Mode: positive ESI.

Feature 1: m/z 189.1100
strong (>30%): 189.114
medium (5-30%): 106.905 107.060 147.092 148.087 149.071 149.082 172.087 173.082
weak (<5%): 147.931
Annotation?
No formula scored well. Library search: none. RT 5.8 min.

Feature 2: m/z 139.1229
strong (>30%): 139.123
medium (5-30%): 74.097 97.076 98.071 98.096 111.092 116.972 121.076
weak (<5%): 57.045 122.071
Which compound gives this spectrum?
Best ion formula, uncertain: C8H15N2+. This spectrum alone may not be enough to confirm it. RT 5.8 min.
Peak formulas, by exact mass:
- 139.123: precursor
- 111.092: C6H11N2+ (C2H4 lost)
- 98.096: C6H12N+ (C2H3N lost)
- 97.076: C5H9N2+ (C3H6 lost)
- 74.097: C4H12N+ (C4H3N lost)
- 57.045: C2H5N2+ (C6H10 lost)

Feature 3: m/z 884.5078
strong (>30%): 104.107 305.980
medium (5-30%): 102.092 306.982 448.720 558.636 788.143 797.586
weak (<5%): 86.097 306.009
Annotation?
No formula scored well. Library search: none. RT 10.6 min.

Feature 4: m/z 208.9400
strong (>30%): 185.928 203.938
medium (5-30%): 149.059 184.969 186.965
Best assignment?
Reads as inorganic or metal-containing ion. RT 8.4 min.

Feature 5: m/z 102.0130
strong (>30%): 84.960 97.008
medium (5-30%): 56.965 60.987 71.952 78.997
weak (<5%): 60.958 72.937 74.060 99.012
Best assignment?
Reads as inorganic or metal-containing ion. RT 9.6 min.

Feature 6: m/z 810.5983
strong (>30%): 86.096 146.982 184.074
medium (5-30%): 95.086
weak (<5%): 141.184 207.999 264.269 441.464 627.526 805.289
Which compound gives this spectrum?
Ion C46H85NO8P+, likely [M+H]+ of C46H84NO8P; structure open. Class: Glycerophospholipids. A better scan would help confirm this. RT 10.6 min.
Peak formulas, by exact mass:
- 184.074: C5H15NO4P+
- 95.086: C7H11+
- 86.096: C5H12N+

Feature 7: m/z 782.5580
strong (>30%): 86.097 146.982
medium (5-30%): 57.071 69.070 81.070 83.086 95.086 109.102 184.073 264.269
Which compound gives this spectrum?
No formula scored well. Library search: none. RT 5.8 min.

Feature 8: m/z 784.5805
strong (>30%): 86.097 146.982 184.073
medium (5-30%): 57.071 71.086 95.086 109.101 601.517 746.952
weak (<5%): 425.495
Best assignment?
Ion formula C42H84NNaO8P+; adduct and structure open. Class: Glycerophospholipids. RT 10.6 min.
Peak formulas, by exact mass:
- 146.982: C2H5NaO4P+
- 109.101: C8H13+
- 95.086: C7H11+
- 86.097: C5H12N+
- 71.086: C5H11+
- 57.071: C4H9+

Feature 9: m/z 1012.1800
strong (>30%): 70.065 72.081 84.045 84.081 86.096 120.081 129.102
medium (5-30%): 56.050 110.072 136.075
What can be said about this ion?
No formula scored well. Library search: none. RT 10.2 min.

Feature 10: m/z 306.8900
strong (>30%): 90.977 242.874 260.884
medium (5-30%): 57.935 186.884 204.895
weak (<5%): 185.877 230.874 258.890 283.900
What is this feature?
Reads as inorganic or metal-containing ion. RT 5.9 min.

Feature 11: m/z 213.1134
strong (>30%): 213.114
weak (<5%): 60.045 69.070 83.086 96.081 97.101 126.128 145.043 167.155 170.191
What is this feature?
Ion formula C12H13N4+; adduct and structure open. This ion alone may not settle the call. RT 5.9 min.

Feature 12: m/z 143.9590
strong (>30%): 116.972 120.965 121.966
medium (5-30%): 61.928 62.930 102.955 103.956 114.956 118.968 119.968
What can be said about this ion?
Reads as inorganic or metal-containing ion. RT 10.3 min.

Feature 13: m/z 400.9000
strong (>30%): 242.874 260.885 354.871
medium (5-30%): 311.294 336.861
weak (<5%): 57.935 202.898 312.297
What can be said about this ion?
Reads as inorganic or metal-containing ion. RT 6.0 min.

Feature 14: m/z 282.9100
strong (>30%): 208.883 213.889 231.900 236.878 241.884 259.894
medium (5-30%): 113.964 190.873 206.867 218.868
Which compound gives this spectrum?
Reads as inorganic or metal-containing ion. RT 10.2 min.

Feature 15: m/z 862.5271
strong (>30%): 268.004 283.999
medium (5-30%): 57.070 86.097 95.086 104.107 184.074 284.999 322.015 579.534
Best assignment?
Best ion formula, uncertain: C47H77NO11P+. A better scan would help confirm this. RT 10.6 min.

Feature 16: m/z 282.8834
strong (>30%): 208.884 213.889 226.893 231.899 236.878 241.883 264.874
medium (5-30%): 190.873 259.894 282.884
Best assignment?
Reads as inorganic or metal-containing ion. RT 6.6 min.

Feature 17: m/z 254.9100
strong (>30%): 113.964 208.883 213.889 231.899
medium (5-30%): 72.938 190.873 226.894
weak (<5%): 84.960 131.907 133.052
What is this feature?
Reads as inorganic or metal-containing ion. RT 10.2 min.

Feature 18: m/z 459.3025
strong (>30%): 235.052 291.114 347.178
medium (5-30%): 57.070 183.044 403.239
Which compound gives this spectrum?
Ion C28H44O3P+, likely [M+H]+ of C28H43O3P; structure open. Class: Benzene and substituted derivatives. RT 10.9 min.
Peak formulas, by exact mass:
- 403.239: C24H36O3P+ (C4H8 lost)
- 347.178: C20H28O3P+ (C8H16 lost)
- 291.114: C16H20O3P+ (C12H24 lost)
- 235.052: C12H12O3P+
- 57.070: C4H9+
Chance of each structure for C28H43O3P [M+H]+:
- bis(2,4-ditert-butylphenyl) hydrogen phosphite, CC(C)(C)c1ccc(OP(O)Oc2ccc(C(C)(C)C)cc2C(C)(C)C)c(C(C)(C)C)c1 0.38
- bis(3,5-ditert-butylphenyl) hydrogen phosphite, CC(C)(C)c1cc(OP(O)Oc2cc(C(C)(C)C)cc(C(C)(C)C)c2)cc(C(C)(C)C)c1 0.03
- bis(3,4-ditert-butylphenyl) hydrogen phosphite, CC(C)(C)c1ccc(OP(O)Oc2ccc(C(C)(C)C)c(C(C)(C)C)c2)cc1C(C)(C)C 0.03
- none of these 0.56

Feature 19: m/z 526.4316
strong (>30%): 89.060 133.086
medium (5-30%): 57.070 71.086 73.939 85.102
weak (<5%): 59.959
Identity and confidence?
Tentatively CCCCCCCCCCCCCOCCOCCOCCOCCOCCOCCOCCO or a related isomer (C27H56O8, [M+NH4]+). Class: Organooxygen compounds. RT 10.7 min.
Peak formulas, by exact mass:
- 85.102: C6H13+
- 71.086: C5H11+
- 57.070: C4H9+
Chance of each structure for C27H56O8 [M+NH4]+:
- CCCCCCCCCCCCCOCCOCCOCCOCCOCCOCCOCCO 0.40
- CC(C)CCCCCCCCCCOCCOCCOCCOCCOCCOCCOCCO 0.04
- none of these 0.56

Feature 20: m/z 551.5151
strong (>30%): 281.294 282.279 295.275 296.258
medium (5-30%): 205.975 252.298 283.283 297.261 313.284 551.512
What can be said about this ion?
Best ion formula, uncertain: C34H67N2O3+. RT 11.2 min.
Peak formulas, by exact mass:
- 551.512: precursor
- 313.284: C18H37N2O2+
- 296.258: C18H34NO2+
- 295.275: C18H35N2O+
- 282.279: C18H36NO+
- 281.294: C18H37N2+

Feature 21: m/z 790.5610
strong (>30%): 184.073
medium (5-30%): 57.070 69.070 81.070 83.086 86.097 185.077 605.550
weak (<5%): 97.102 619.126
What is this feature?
Ion C42H81NO10P+, likely [M+H]+ of C42H80NO10P; structure open. Class: Glycerophospholipids. RT 10.5 min.
Peak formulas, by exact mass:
- 605.550: C39H73O4+ (C3H8NO6P lost)
- 184.073: C5H15NO4P+
- 97.102: C7H13+
- 86.097: C5H12N+
- 83.086: C6H11+
- 81.070: C6H9+
- 69.070: C5H9+
- 57.070: C4H9+

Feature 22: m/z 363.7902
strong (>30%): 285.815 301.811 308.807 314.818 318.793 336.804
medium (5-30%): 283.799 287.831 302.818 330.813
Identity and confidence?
Reads as inorganic or metal-containing ion. RT 6.8 min.

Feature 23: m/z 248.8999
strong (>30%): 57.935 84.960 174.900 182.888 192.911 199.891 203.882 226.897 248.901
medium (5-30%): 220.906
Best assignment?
Reads as inorganic or metal-containing ion. A better scan would help confirm this. RT 6.1 min.

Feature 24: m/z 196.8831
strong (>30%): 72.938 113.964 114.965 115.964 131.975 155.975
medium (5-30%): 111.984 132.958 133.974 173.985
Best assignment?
Reads as inorganic or metal-containing ion. RT 6.6 min.

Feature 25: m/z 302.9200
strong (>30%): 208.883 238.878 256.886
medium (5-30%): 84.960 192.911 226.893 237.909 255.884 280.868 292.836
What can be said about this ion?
Reads as inorganic or metal-containing ion. RT 6.3 min.

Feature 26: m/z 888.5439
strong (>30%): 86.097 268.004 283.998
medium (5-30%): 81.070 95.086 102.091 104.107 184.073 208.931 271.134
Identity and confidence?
No formula scored well. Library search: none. RT 10.6 min.

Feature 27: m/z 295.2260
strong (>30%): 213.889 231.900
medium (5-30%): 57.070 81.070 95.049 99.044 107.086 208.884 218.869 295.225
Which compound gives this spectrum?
Reads as inorganic or metal-containing ion. RT 10.4 min.

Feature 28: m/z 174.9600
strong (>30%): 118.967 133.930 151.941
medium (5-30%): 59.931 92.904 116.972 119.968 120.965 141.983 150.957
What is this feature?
Reads as inorganic or metal-containing ion. RT 6.0 min.

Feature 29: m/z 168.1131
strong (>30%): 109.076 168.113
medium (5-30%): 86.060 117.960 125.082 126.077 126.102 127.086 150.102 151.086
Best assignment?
Ion C8H14N3O+, likely [M+H]+ of C8H13N3O; structure open. RT 5.8 min.
Peak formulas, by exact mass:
- 168.113: precursor
- 151.086: C8H11N2O+ (NH3 lost)
- 150.102: C8H12N3+ (H2O lost)
- 127.086: C6H11N2O+ (C2H3N lost)
- 126.102: C6H12N3+ (C2H2O lost)
- 109.076: C6H9N2+ (C2H5NO lost)
- 86.060: C4H8NO+ (C4H6N2 lost)

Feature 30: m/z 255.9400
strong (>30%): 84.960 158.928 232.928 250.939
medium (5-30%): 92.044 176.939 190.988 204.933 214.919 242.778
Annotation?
Reads as inorganic or metal-containing ion. RT 10.0 min.

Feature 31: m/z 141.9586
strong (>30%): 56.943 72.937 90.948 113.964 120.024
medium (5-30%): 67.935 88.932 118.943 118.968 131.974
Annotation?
Reads as inorganic or metal-containing ion. RT 9.8 min.

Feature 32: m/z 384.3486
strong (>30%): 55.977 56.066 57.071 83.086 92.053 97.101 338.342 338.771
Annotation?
Ion C23H46NO3+, likely [M+H]+ of C23H45NO3; structure open. RT 10.8 min.
Peak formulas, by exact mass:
- 338.342: C22H44NO+ (CH2O2 lost)
- 97.101: C7H13+
- 83.086: C6H11+
- 57.071: C4H9+
Chance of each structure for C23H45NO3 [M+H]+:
- Serinolamide A, CCCCCCCCCCCCCC=CCCC(=O)N(C)C(CO)COC 0.44
- none of these 0.56

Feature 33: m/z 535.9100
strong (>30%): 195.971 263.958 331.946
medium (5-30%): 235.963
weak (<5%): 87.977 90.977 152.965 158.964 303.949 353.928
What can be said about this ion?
Reads as inorganic or metal-containing ion. RT 5.8 min.

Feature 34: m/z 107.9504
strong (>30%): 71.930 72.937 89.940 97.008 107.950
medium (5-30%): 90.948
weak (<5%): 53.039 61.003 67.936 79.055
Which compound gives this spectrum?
Reads as inorganic or metal-containing ion. RT 8.4 min.

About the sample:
Acquired on: Q Exactive
Run type: blank
Dataset: ABX 3D Mouse Plates 22-28
Accession: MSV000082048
